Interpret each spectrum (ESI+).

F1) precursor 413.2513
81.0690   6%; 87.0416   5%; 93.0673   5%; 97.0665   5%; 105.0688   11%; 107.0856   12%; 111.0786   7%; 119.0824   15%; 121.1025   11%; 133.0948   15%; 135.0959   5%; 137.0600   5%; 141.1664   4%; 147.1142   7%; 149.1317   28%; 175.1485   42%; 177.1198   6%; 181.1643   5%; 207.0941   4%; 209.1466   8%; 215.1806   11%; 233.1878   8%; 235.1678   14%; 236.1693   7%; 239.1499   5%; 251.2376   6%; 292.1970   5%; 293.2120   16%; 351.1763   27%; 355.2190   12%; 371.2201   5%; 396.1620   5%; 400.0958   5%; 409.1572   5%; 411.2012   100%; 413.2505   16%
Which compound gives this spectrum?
Ion formula probably C22H37O7+. This scan alone may not settle the call. Elutes at 5.4 min.

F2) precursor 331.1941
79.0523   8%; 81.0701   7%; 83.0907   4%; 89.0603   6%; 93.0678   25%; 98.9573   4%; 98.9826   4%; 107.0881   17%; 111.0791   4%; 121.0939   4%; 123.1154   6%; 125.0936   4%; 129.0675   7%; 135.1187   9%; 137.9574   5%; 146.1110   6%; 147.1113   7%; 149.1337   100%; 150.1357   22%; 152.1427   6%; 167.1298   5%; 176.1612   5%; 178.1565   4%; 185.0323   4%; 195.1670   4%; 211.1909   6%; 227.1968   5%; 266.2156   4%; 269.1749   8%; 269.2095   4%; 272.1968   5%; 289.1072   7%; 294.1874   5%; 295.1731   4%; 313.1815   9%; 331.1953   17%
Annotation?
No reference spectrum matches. No confident formula. Fragments with one fitting formula: 152.1427 C10H18N+, 89.0603 C4H9O2+, 81.0701 C6H9+. Elutes at 5.4 min.

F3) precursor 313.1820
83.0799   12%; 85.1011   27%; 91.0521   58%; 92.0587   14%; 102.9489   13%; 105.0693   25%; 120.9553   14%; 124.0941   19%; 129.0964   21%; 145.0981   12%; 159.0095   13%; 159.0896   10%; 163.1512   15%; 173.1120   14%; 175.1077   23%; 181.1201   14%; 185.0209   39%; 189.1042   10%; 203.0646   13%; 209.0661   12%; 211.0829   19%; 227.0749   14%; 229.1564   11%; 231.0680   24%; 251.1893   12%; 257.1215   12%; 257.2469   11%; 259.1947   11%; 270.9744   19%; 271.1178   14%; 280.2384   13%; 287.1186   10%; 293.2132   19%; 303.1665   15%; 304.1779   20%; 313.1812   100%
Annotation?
Ion formula probably C17H29O3S+. This scan alone may not settle the call. Some main peaks are unassigned, so the spectrum may be mixed. Elutes at 5.5 min.

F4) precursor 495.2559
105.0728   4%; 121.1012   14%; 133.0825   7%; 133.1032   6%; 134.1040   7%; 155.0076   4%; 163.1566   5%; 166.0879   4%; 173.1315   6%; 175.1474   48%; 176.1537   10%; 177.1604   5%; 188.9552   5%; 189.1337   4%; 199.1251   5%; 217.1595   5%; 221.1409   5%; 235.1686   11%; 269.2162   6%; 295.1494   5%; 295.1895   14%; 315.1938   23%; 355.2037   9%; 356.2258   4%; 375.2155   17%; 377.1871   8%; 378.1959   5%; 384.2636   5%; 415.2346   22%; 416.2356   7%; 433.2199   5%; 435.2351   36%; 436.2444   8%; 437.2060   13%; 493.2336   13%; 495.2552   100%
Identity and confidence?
Ion formula probably C24H40NaO9+. Elutes at 5.5 min.
Peak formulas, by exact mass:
  121.1012 C9H13+
  173.1315 C13H17+
  175.1474 C13H19+
  217.1595 C15H21O+
  235.1686 C15H23O2+
  295.1494 C14H24NaO5+
  295.1895 C17H27O4+
  315.1938 C18H28NaO3+ loss of C6H12O6
  435.2351 C22H36NaO7+ loss of C2H4O2
  495.2552 C24H40NaO9+ precursor

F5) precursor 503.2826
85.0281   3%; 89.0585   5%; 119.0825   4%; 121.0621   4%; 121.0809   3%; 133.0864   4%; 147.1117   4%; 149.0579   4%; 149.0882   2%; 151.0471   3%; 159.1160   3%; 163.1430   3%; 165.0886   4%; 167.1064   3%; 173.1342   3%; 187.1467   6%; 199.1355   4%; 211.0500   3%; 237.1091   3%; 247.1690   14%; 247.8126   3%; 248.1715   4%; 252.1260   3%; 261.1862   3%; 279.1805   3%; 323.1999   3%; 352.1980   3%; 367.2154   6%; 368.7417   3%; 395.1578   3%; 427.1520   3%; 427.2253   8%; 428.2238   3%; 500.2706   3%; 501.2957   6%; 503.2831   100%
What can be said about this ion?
Ion formula probably C21H39N6O8+. This spectrum alone may not be enough to confirm it. Elutes at 5.5 min.
Peak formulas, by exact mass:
  85.0281 C4H5O2+
  147.1117 C6H15N2O2+
  149.0579 C7H7N3O+•
  159.1160 C12H15+
  163.1430 C7H19N2O2+
  165.0886 C6H9N6+
  167.1064 C10H15O2+
  187.1467 C14H19+
  199.1355 C14H17N+•
  211.0500 C12H7N2O2+
  247.1690 C16H23O2+
  252.1260 C16H16N2O+•
  323.1999 C20H25N3O+•
  428.2238 C19H32N4O7+•
  503.2831 C21H39N6O8+ precursor

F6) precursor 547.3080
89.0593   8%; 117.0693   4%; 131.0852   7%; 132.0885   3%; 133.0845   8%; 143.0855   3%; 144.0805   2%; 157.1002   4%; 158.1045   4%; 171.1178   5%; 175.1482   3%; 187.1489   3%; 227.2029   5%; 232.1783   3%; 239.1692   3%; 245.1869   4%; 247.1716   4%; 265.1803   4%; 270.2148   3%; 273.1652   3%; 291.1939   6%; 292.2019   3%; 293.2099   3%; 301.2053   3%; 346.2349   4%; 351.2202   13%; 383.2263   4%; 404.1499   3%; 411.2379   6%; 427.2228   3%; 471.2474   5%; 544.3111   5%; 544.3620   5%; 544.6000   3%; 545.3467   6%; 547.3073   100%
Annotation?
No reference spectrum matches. No confident formula. Fragments with one fitting formula: 157.1002 C12H13+, 144.0805 C10H10N+, 143.0855 C11H11+, 131.0852 C10H11+, 117.0693 C9H9+, 89.0593 C4H9O2+. Often a marker: 89.0593 (polyethylene glycol unit); isomers are possible. Elutes at 5.5 min.

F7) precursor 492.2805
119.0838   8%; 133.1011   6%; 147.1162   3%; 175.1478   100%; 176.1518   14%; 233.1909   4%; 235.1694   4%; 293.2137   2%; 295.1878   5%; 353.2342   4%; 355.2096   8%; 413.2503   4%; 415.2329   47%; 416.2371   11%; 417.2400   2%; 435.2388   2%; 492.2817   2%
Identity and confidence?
Likely formula C23H38O10 ([M+NH4]+, ion C23H42NO10+). Class: Carboxylic acids and derivatives. Elutes at 5.5 min.
Possible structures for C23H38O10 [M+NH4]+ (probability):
  (4,6,7,9-tetraacetyloxy-5-propyldecan-2-yl) acetate, CCCC(C(CC(C)OC(C)=O)OC(C)=O)C(OC(C)=O)C(CC(C)OC(C)=O)OC(C)=O: 0.09
  CCCC(CC(CC(CC(CC(C)OC(C)=O)OC(C)=O)OC(C)=O)OC(C)=O)OC(C)=O (in silico): 0.05
  other: 0.86
Peak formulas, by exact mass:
  175.1478 C13H19+
  235.1694 C15H23O2+
  295.1878 C17H27O4+ loss of C6H15NO6
  355.2096 C19H31O6+ loss of C4H11NO4
  413.2503 C22H37O7+ loss of CH5NO3
  415.2329 C21H35O8+ loss of C2H7NO2
  492.2817 C23H42NO10+ precursor

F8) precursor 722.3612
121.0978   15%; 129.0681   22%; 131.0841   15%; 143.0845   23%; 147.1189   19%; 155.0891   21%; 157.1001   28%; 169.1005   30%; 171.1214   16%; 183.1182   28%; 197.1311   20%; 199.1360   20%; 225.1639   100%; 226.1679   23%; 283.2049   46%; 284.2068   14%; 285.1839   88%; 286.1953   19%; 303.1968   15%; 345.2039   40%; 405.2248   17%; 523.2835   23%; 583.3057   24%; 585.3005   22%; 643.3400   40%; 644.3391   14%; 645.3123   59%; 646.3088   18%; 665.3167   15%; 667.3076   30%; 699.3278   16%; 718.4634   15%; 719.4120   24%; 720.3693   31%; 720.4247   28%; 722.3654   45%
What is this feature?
Ion formula probably C33H56NO16+. This scan alone may not settle the call. Elutes at 5.6 min.
Peak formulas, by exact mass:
  143.0845 C11H11+
  157.1001 C12H13+
  169.1005 C13H13+
  197.1311 C15H17+
  199.1360 C14H17N+•
  225.1639 C17H21+
  283.2049 C20H27O+
  285.1839 C19H25O2+
  345.2039 C21H29O4+
  405.2248 C23H33O6+
  644.3391 C32H52O13+•
  645.3123 C31H49O14+ loss of C2H7NO2
  646.3088 C30H48NO14+ loss of C3H8O2
  722.3654 C33H56NO16+ precursor

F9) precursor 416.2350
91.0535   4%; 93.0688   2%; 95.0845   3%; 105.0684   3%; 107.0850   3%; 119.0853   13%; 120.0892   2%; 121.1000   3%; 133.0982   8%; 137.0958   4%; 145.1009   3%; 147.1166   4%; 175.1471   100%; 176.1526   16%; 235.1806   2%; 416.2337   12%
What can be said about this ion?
Tentatively Cc1cc(C(C)(C)C)cc(C)c1CN1CCN(c2ccc(S(N)(=O)=O)cc2)CC1 (C23H33N3O2S, [M+H]+). Elutes at 5.6 min.
Possible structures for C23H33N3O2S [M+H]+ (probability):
  Cc1cc(C(C)(C)C)cc(C)c1CN1CCN(c2ccc(S(N)(=O)=O)cc2)CC1: 0.52
  other: 0.48
Peak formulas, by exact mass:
  119.0853 C9H11+
  137.0958 C9H13O+
  147.1166 C11H15+
  175.1471 C13H19+
  416.2337 C23H34N3O2S+ precursor

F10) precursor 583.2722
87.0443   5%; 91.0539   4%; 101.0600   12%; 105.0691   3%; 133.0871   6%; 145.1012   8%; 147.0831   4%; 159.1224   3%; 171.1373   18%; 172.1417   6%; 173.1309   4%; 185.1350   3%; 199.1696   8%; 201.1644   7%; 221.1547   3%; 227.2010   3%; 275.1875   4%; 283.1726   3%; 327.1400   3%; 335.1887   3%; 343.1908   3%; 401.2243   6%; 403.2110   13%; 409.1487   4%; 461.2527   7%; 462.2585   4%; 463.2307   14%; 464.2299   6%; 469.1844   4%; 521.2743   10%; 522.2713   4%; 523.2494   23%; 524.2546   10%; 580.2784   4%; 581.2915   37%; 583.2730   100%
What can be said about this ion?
Ion formula probably C27H44NaO12+. This scan alone may not settle the call. Elutes at 5.6 min.
Peak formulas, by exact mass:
  87.0443 C4H7O2+
  91.0539 C7H7+
  101.0600 C5H9O2+
  105.0691 C8H9+
  145.1012 C11H13+
  171.1373 C10H19O2+
  199.1696 C12H23O2+
  201.1644 C15H21+
  227.2010 C14H27O2+
  327.1400 C14H24NaO7+
  409.1487 C18H26NaO9+ loss of C9H18O3
  521.2743 C26H42NaO9+ loss of CH2O3
  523.2494 C25H40NaO10+ loss of C2H4O2
  583.2730 C27H44NaO12+ precursor

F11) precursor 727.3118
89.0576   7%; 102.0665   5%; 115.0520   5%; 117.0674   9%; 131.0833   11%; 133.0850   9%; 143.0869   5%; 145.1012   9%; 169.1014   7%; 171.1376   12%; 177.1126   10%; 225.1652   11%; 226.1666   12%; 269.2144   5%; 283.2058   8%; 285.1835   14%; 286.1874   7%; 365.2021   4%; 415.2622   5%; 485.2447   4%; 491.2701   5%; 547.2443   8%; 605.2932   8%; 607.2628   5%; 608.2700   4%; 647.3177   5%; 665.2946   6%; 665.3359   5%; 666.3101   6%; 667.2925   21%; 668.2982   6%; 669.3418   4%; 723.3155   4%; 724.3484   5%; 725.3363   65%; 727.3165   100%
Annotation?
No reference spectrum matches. No confident formula. Neutral losses: C2H4O2 to 667.2925, C6H12O6 to 547.2443. Fragments with one fitting formula: 169.1014 C13H13+, 145.1012 C11H13+. Elutes at 5.6 min.

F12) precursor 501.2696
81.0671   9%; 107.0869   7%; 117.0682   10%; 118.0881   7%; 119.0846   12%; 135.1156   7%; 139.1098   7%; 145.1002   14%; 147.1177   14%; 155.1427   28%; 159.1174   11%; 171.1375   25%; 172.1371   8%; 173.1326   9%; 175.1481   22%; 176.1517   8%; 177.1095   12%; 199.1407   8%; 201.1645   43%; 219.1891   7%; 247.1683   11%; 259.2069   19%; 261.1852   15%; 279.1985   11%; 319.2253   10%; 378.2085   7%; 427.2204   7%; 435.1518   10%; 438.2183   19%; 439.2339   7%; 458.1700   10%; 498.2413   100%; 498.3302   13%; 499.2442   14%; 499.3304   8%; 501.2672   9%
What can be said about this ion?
Ion formula probably C25H41O10+. This scan alone may not settle the call. Elutes at 5.6 min.

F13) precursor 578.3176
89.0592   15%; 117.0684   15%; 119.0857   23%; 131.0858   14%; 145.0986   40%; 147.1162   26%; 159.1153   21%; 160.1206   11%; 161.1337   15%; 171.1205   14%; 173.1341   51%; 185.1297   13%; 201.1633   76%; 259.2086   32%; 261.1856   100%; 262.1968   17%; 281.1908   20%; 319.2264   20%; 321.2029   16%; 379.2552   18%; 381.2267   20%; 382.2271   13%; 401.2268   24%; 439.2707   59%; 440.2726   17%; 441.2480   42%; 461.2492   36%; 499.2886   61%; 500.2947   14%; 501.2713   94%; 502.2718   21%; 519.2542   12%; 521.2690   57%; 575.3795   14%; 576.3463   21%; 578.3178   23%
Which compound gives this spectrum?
Ion formula probably C27H48NO12+. This scan alone may not settle the call. Elutes at 5.6 min.
Peak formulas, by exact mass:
  89.0592 C4H9O2+
  119.0857 C9H11+
  131.0858 C10H11+
  147.1162 C11H15+
  201.1633 C15H21+
  261.1856 C17H25O2+
  281.1908 C20H25O+
  319.2264 C20H31O3+
  381.2267 C21H33O6+ loss of C6H15NO6
  439.2707 C24H39O7+ loss of C3H9NO5
  441.2480 C23H37O8+ loss of C4H11NO4
  499.2886 C26H43O9+ loss of CH5NO3
  501.2713 C25H41O10+ loss of C2H7NO2
  578.3178 C27H48NO12+ precursor

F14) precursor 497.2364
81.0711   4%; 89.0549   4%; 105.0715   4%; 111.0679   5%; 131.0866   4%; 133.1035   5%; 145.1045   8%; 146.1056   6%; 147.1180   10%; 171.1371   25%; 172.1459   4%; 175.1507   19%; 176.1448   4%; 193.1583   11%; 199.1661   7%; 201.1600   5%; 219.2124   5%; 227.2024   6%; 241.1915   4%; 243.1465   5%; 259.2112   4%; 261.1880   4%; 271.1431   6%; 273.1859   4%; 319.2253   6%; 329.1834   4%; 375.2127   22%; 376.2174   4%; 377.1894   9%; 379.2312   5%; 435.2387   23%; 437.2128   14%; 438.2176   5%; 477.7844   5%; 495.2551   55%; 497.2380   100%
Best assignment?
Composition C23H38NaO10+; not identified further. Another ion of the same compound would help confirm this. Elutes at 5.6 min.

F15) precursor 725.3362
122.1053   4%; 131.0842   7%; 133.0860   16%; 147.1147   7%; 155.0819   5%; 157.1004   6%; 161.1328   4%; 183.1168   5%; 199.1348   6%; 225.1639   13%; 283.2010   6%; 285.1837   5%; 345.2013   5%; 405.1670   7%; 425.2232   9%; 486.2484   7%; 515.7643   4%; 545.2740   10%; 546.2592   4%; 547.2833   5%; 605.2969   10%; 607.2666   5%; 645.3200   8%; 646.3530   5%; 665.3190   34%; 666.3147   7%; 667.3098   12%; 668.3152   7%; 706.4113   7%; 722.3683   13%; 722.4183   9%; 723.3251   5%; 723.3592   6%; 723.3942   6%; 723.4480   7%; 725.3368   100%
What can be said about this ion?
Ion formula probably C34H54NaO15+. Elutes at 5.6 min.
Peak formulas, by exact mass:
  131.0842 C10H11+
  157.1004 C12H13+
  161.1328 C12H17+
  183.1168 C14H15+
  225.1639 C17H21+
  283.2010 C18H28NaO+
  345.2013 C19H30NaO4+
  545.2740 C28H42NaO9+ loss of C6H12O6
  547.2833 C28H44NaO9+ loss of C6H10O6
  605.2969 C32H45O11+ loss of C2H9NaO4
  645.3200 C33H50NaO11+ loss of CH4O4
  646.3530 C32H54O13+•
  665.3190 C34H49O13+ loss of H5NaO2
  725.3368 C34H54NaO15+ precursor

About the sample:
Organism: Homo sapiens
Mass spectrometer: maXis
Study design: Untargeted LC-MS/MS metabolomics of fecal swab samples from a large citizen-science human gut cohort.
Material: feces
Extract: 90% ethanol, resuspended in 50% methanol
Study: AmericanGut3K dataset
Keywords: Fecal
